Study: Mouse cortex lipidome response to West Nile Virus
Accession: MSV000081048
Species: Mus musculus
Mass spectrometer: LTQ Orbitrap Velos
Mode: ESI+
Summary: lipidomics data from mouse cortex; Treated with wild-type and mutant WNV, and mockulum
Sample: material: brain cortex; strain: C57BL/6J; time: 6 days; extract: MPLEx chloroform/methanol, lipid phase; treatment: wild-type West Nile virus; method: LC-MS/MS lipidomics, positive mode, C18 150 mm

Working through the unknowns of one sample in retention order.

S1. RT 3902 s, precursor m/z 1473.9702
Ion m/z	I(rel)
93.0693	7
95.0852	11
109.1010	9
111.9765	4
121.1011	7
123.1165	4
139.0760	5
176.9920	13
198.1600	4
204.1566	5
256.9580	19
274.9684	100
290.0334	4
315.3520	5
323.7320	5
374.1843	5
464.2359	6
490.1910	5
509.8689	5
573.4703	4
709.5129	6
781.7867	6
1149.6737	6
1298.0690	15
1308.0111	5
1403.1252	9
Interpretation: Ion formula probably C81H144NaO17P2+.
Assigned peaks: 274.9684 = C3H10NaO9P2+; 256.9580 = C3H8NaO8P2+; 176.9920 = C3H7NaO5P+; 139.0760 = C8H11O2+; 123.1165 = C9H15+; 121.1011 = C9H13+; 109.1010 = C8H13+; 95.0852 = C7H11+; 93.0693 = C7H9+

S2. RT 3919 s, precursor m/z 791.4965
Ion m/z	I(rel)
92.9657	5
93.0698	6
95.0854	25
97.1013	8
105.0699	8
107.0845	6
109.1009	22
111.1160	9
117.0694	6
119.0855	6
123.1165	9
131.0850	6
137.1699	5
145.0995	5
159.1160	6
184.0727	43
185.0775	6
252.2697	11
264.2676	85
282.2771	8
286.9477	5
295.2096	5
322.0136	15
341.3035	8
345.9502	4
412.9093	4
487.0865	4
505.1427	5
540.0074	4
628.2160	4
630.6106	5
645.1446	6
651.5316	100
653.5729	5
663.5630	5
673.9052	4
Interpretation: Low-mass fragments fit 159.1160 C12H15+, 131.0850 C10H11+, 123.1165 C9H15+, 119.0855 C9H11+, 117.0694 C9H9+, 111.1160 C8H15+, 109.1009 C8H13+, 107.0845 C8H11+, 105.0699 C8H9+, 97.1013 C7H13+, 95.0854 C7H11+, 93.0698 C7H9+.

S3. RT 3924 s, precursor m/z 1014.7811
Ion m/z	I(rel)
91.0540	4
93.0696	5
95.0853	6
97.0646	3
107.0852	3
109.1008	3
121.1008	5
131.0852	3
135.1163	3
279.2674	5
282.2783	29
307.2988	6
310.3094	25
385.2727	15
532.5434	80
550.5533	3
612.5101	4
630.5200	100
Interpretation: Low-mass fragments fit 95.0853 C7H11+, 93.0696 C7H9+.

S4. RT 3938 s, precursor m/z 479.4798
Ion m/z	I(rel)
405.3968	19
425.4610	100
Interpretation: Ion formula C32H63O2+; adduct and structure open. A better scan would help confirm this. Some main peaks are unassigned, so the spectrum may be mixed.

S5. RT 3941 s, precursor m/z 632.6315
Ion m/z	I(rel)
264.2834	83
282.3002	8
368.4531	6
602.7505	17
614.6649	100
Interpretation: Ion formula C42H82NO2+; adduct and structure open. A better scan would help confirm this. Some main peaks are unassigned, so the spectrum may be mixed.

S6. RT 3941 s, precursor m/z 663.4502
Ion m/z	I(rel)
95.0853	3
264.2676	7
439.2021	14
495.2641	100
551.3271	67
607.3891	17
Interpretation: Likely Tris(2,4-di-tert-butylphenyl)phosphate, CC(C)(C)c1ccc(OP(=O)(Oc2ccc(C(C)(C)C)cc2C(C)(C)C)Oc2ccc(C(C)(C)C)cc2C(C)(C)C)c(C(C)(C)C)c1 (C42H63O4P, [M+H]+). Class: Organic phosphoric acids and derivatives.
Ranked candidates for C42H63O4P [M+H]+: Tris(2,4-di-tert-butylphenyl)phosphate, CC(C)(C)c1ccc(OP(=O)(Oc2ccc(C(C)(C)C)cc2C(C)(C)C)Oc2ccc(C(C)(C)C)cc2C(C)(C)C)c(C(C)(C)C)c1 0.80; tris(3,5-ditert-butylphenyl) phosphate, CC(C)(C)c1cc(OP(=O)(Oc2cc(C(C)(C)C)cc(C(C)(C)C)c2)Oc2cc(C(C)(C)C)cc(C(C)(C)C)c2)cc(C(C)(C)C)c1 0.04; something else 0.16
Assigned peaks: 607.3891 = C38H56O4P+ loss of C4H8; 551.3271 = C34H48O4P+; 495.2641 = C30H40O4P+; 439.2021 = C26H32O4P+

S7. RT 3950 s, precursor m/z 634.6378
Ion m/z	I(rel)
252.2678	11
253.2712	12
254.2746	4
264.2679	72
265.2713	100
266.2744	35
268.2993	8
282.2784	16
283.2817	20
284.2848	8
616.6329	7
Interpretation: Ion formula probably C42H82NO2+. The selected precursor is its M+2 isotope peak.

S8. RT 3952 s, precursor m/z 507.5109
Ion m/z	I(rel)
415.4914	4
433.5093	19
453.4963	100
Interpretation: Ion formula probably C34H67O2+. A better scan would help confirm this. Some main peaks are unassigned, so the spectrum may be mixed.
